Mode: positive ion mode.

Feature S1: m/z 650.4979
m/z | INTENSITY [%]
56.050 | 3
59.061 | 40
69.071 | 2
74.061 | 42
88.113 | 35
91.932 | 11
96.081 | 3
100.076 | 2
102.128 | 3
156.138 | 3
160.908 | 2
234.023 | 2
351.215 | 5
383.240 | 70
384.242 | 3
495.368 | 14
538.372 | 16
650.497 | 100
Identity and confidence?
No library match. No confident formula. By mass alone: 88.113 C5H14N+, 74.061 C3H8NO+, 59.061 C2H7N2+. Retention 2.8 min.

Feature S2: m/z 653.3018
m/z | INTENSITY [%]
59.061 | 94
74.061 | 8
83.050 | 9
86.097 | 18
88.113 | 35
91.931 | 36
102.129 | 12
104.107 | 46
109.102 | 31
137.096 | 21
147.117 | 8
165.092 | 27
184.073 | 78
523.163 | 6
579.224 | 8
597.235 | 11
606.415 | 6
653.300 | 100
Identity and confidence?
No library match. Formula candidates: C40H42N2NaO5+ 0.14. By mass alone: 147.117 C11H15+, 109.102 C8H13+, 104.107 C5H14NO+, 102.129 C6H16N+, 88.113 C5H14N+, 86.097 C5H12N+, 74.061 C3H8NO+, 59.061 C2H7N2+. Possible markers: 104.107 (choline). Retention 2.8 min.

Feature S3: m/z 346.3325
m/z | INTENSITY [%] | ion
57.071 | 2 | C4H9+
59.061 | 5 | 
67.055 | 2 | C5H7+
69.071 | 1 | 
70.066 | 6 | C4H8N+
71.086 | 4 | C5H11+
80.949 | 1 | 
81.071 | 2 | C6H9+
88.076 | 15 | C4H10NO+
91.932 | 1 | 
95.086 | 2 | C7H11+
102.092 | 11 | C5H12NO+
279.234 | 5 | 
284.295 | 40 | C18H38NO+ loss of C2H6O2
285.299 | 7 | 
311.259 | 1 | 
328.321 | 2 | C20H42NO2+ loss of H2O
346.332 | 100 | precursor
Annotation?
[M+H]+ of C20H43NO3; a weak lead is 2-[2-(2-hydroxyethoxy)ethyl-tetradecylamino]ethanol, CCCCCCCCCCCCCCN(CCO)CCOCCO or something close to it. Confidence 0.52. Retention 2.8 min.
Possible structures for C20H43NO3 [M+H]+ (probability): 2-[2-(2-hydroxyethoxy)ethyl-tetradecylamino]ethanol, CCCCCCCCCCCCCCN(CCO)CCOCCO: 52%; something else: 48%

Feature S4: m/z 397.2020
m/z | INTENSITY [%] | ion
59.061 | 34 | 
69.034 | 10 | C4H5O+
83.050 | 12 | C5H7O+
95.050 | 17 | C6H7O+
101.024 | 26 | C4H5O3+
107.086 | 67 | C8H11+
111.045 | 12 | C6H7O2+
119.086 | 97 | C9H11+
120.090 | 8 | 
129.055 | 11 | C6H9O3+
133.065 | 46 | C9H9O+
135.081 | 100 | C9H11O+
145.102 | 9 | C11H13+
149.096 | 10 | C10H13O+
199.112 | 7 | C14H15O+
207.102 | 38 | C12H15O3+
263.128 | 17 | C15H19O4+
397.202 | 11 | precursor
Best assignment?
Ion C24H29O5+, likely [M+H]+ of C24H28O5; structure open. Confidence 0.74. Retention 2.8 min.

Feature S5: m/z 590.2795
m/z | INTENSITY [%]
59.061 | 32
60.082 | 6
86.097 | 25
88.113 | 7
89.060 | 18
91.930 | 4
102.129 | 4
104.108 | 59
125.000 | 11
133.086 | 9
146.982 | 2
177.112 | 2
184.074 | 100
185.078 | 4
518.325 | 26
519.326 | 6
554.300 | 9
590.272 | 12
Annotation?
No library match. Formula candidates: C32H45KN3O3S+ 0.55. The first would be C32H45N3O3S as [M+K]+. If C32H45KN3O3S+: fragments: 125.000 C4H6KO2+, 104.108 C5H14NO+, 88.113 C5H14N+, 86.097 C5H12N+, 60.082 C3H10N+, 59.061 C2H7N2+. Retention 2.8 min.

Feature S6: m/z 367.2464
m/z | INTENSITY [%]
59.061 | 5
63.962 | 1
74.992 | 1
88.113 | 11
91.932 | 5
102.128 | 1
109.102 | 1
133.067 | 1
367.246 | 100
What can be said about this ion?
Tentative composition C19H36NaO5+. This ion alone may not settle the call. Retention 2.8 min.

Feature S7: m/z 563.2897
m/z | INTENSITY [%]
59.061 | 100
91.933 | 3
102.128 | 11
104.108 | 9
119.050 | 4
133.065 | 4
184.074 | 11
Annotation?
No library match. No confident formula. By mass alone: 104.108 C5H14NO+, 102.128 C6H16N+, 59.061 C2H7N2+. Retention 2.8 min.

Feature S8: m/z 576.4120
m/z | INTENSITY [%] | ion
57.071 | 19 | C4H9+
59.061 | 100 | 
87.045 | 4 | C4H7O2+
88.113 | 4 | 
89.060 | 44 | C4H9O2+
91.933 | 4 | 
102.128 | 2 | 
104.107 | 3 | 
121.065 | 13 | C8H9O+
133.086 | 21 | C6H13O3+
147.081 | 4 | 
165.091 | 8 | C10H13O2+
177.113 | 3 | 
184.073 | 6 | 
233.190 | 11 | C16H25O+
277.217 | 9 | C18H29O2+
559.384 | 23 | C30H55O9+ loss of NH3
576.411 | 16 | precursor
What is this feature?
The ion is C30H58NO9+. Confidence 1.00. Retention 2.8 min.

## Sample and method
Sample origin: Homo sapiens
Instrument: Q-Exactive
Preparation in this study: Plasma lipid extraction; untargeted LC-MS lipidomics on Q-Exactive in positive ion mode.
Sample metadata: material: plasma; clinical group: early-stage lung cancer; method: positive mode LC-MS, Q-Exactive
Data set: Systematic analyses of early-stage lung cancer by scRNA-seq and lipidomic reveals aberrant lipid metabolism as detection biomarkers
